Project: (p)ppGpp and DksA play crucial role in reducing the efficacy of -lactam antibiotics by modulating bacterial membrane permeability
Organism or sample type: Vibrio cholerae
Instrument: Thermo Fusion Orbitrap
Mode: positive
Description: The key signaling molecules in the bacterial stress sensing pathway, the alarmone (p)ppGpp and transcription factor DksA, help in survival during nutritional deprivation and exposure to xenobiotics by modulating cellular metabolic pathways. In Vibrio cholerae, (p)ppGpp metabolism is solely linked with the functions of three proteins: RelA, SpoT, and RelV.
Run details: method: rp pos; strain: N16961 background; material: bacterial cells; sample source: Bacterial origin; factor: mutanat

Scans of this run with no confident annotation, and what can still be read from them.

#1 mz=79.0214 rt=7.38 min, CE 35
79.022|64 [precursor] 77.340|5 63.998|100 62.019|5 61.011|18 [C2H5S+ loss of H2O] 58.364|6 53.892|4
Result: C2H6OS, seen as [M+H]+; assigned to Dimethyl sulfoxide, C[S+](C)[O-].
Possible structures for C2H6OS [M+H]+ (probability): Dimethyl sulfoxide, C[S+](C)[O-], p=90%; not listed, p=10%

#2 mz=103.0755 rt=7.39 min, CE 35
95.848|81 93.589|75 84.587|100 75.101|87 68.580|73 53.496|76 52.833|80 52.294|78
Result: Tentative composition C5H11O2+. A better scan would help confirm this. Much of the strong signal is not assigned to this ion.

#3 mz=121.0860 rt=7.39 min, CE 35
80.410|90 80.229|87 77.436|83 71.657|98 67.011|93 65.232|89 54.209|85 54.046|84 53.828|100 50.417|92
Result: Tentative composition C5H13O3+. This ion alone may not settle the call. Much of the strong signal is not assigned to this ion. The spectrum may be mixed.

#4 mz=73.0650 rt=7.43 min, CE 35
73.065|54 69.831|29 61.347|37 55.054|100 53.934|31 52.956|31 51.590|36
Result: Composition C4H9O+; not identified further. Much of the strong signal is not assigned to this ion.

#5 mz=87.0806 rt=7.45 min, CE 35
87.081|57 [precursor] 71.935|24 69.070|100 [C5H9+ loss of H2O] 51.942|21
Result: Ion C5H11O+, likely [M+H]+ of C5H10O; structure open.
Possible structures for C5H10O [M+H]+ (probability): Methyl isopropyl ketone, CC(=O)C(C)C, p=7%; Cyclopentanol, OC1CCCC1, p=7%; Pentanal, CCCCC=O, p=7%; Isovaleraldehyde, CC(C)CC=O, p=5%; 2-Pentanone, CCCC(C)=O, p=4%; not listed, p=70%

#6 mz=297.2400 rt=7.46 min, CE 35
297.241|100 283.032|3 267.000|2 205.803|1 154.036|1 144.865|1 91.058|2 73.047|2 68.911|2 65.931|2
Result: Reads as siloxane background ion. A better scan would help confirm this.

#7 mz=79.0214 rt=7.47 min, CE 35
79.022|88 [precursor] 64.819|5 63.998|100 61.011|25 [C2H5S+ loss of H2O] 58.467|6 56.556|6 52.888|6
Result: C2H6OS, seen as [M+H]+; assigned to Dimethyl sulfoxide, C[S+](C)[O-].
Possible structures for C2H6OS [M+H]+ (probability): Dimethyl sulfoxide, C[S+](C)[O-], p=90%; not listed, p=10%

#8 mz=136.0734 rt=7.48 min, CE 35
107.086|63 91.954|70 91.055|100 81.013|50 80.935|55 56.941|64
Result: Composition C6H11NNaO+; not identified further. This ion alone may not settle the call.

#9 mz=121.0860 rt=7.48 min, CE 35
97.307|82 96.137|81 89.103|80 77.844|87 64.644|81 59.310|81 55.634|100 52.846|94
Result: Tentative composition C5H13O3+. A better scan would help confirm this. Much of the strong signal is not assigned to this ion. The spectrum may be mixed.

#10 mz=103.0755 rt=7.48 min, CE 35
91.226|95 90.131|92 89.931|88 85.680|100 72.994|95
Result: Composition C5H11O2+; not identified further. A better scan would help confirm this. Much of the strong signal is not assigned to this ion.

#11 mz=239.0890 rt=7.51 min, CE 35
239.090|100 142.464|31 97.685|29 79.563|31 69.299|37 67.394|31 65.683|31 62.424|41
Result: Composition C10H16NaO5+; not identified further. This ion alone may not settle the call. The spectrum may be mixed.

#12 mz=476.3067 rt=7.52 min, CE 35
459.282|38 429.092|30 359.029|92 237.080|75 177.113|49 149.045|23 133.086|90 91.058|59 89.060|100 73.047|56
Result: Likely decaethylene glycol, OCCOCCOCCOCCOCCOCCOCCOCCOCCOCCO (C20H42O11, [M+NH4]+).

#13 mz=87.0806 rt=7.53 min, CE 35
76.812|20 75.442|17 69.070|100 [C5H9+ loss of H2O] 53.944|22
Result: Composition C5H11O+; not identified further.
Possible structures for C5H10O [M+H]+ (probability): Cyclopentanol, OC1CCCC1, p=7%; 2-methyl-3-buten-2-ol, C=CC(C)(C)O, p=4%; not listed, p=89%

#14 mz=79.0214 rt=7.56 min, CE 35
79.022|81 [precursor] 76.613|5 71.144|5 70.202|5 63.998|100 62.019|5 61.775|5 61.011|25 [C2H5S+ loss of H2O] 53.347|5 51.449|5
Result: C2H6OS, seen as [M+H]+; assigned to Dimethyl sulfoxide, C[S+](C)[O-].
Possible structures for C2H6OS [M+H]+ (probability): Dimethyl sulfoxide, C[S+](C)[O-], p=90%; not listed, p=10%

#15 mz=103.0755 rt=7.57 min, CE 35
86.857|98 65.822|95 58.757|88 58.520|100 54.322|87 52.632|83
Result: Tentative composition C5H11O2+. A better scan would help confirm this. Much of the strong signal is not assigned to this ion.

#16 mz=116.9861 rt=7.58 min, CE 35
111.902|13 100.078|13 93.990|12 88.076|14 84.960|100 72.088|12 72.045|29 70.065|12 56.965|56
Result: Reads as inorganic or metal-containing ion. A better scan would help confirm this.

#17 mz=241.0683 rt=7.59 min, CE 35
241.068|62 [precursor] 217.269|33 181.048|100 [C7H10NaO4+ loss of C2H4O2] 159.066|92 [C7H11O4+ loss of C2H3NaO2] 95.086|33 [C7H11+] 81.070|42 [C6H9+] 67.055|37 [C5H7+] 52.953|30
Result: Likely triacetin, CC(=O)OCC(COC(C)=O)OC(C)=O (C9H14O6, [M+Na]+).
Possible structures for C9H14O6 [M+Na]+ (probability): triacetin, CC(=O)OCC(COC(C)=O)OC(C)=O, p=75%; not listed, p=25%

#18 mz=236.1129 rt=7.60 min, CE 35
159.066|100 [C7H11O4+ loss of C2H7NO2] 102.878|24 72.968|22 60.020|24 59.049|33 [C3H7O+] 57.070|29 [C4H9+] 53.070|24
Result: Tentatively triacetin, CC(=O)OCC(COC(C)=O)OC(C)=O or a related isomer (C9H14O6, [M+NH4]+).
Possible structures for C9H14O6 [M+NH4]+ (probability): triacetin, CC(=O)OCC(COC(C)=O)OC(C)=O, p=49%; dimethyl 3-acetyloxypentanedioate, COC(=O)CC(CC(=O)OC)OC(C)=O, p=4%; not listed, p=47%

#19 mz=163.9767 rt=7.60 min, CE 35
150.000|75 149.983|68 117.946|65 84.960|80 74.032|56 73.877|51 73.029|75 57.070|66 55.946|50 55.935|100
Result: Reads as iron adduct ion (FeC3H8O4+). A better scan would help confirm this.

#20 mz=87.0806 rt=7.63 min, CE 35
87.081|33 [precursor] 69.070|100 [C5H9+ loss of H2O] 65.532|19 63.480|21 52.619|18 50.194|20
Result: Composition C5H11O+; not identified further. A better scan would help confirm this.
Possible structures for C5H10O [M+H]+ (probability): Cyclopentanol, OC1CCCC1, p=13%; 2-methyl-3-buten-2-ol, C=CC(C)(C)O, p=5%; not listed, p=82%

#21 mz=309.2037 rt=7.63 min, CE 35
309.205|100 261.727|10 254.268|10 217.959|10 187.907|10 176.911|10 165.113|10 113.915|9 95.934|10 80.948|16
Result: Composition C16H30NaO4+; not identified further. This ion alone may not settle the call.

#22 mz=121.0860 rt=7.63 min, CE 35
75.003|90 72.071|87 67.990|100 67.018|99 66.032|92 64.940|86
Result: Tentative composition C5H13O3+. Much of the strong signal is not assigned to this ion. The spectrum may be mixed.

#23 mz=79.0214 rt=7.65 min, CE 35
79.022|65 [precursor] 63.998|100 62.019|5 61.011|22 [C2H5S+ loss of H2O]
Result: C2H6OS, seen as [M+H]+; assigned to Dimethyl sulfoxide, C[S+](C)[O-].
Possible structures for C2H6OS [M+H]+ (probability): Dimethyl sulfoxide, C[S+](C)[O-], p=90%; not listed, p=10%

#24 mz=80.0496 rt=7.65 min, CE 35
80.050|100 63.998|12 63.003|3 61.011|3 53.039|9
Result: Tentative composition C5H6N+.

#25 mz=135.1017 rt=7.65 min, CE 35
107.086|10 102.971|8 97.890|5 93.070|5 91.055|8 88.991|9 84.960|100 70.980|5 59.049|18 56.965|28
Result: Tentative composition C6H15O3+. Much of the strong signal is not assigned to this ion. The spectrum may be mixed.

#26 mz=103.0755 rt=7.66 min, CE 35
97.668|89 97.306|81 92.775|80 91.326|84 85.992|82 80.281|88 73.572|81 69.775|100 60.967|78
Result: Composition C5H11O2+; not identified further. A better scan would help confirm this. Much of the strong signal is not assigned to this ion.

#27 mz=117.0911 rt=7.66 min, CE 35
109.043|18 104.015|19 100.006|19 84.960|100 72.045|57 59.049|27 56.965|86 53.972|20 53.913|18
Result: Ion C6H13O2+, likely [M+H]+ of C6H12O2; structure open. Much of the strong signal is not assigned to this ion. The spectrum may be mixed.

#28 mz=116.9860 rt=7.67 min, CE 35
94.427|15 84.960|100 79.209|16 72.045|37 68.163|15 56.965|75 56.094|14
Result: Reads as inorganic or metal-containing ion. A better scan would help confirm this.

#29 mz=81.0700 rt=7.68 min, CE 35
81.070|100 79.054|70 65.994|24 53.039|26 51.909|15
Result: Tentative composition C6H9+. May be an in-source fragment.

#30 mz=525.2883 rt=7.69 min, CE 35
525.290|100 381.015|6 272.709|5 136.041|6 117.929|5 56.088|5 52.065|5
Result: Composition C22H46NaO12+; not identified further. This ion alone may not settle the call.

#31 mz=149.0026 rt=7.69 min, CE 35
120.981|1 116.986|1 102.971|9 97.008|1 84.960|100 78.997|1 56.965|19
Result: Reads as calcium adduct ion (CaC5H5N2O+). The spectrum may be mixed.

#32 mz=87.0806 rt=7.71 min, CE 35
87.081|34 [precursor] 84.264|23 69.070|100 [C5H9+ loss of H2O] 67.310|26 66.576|22 56.817|19
Result: Composition C5H11O+; not identified further. A better scan would help confirm this.
Possible structures for C5H10O [M+H]+ (probability): Cyclopentanol, OC1CCCC1, p=29%; 2-methyl-3-buten-2-ol, C=CC(C)(C)O, p=7%; 3-Methyl-3-buten-2-ol, (R)-, C=C(C)C(C)O, p=3%; not listed, p=61%

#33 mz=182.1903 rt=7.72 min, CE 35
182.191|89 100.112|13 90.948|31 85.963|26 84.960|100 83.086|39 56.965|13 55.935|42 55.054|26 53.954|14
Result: Composition C12H24N+; not identified further. Much of the strong signal is not assigned to this ion.

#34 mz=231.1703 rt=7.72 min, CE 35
198.986|16 187.796|12 171.987|12 156.975|11 87.045|11 [C4H7O2+] 86.097|19 [C5H12N+] 72.988|10 72.081|100 [C4H10N+] 57.957|10 55.055|14 [C4H7+]
Result: Tentative composition C11H23N2O3+. Class: Carboxylic acids and derivatives. A better scan would help confirm this.
Possible structures for C11H22N2O3 [M+H]+ (probability): NCCCCNC(=O)CCCCCC(=O)O (in silico), p=4%; ValylIsoleucine, CCC(C)C(NC(=O)C(N)C(C)C)C(=O)O, p=4%; Valylleucine, CC(C)CC(NC(=O)C(N)C(C)C)C(=O)O, p=3%; not listed, p=89%
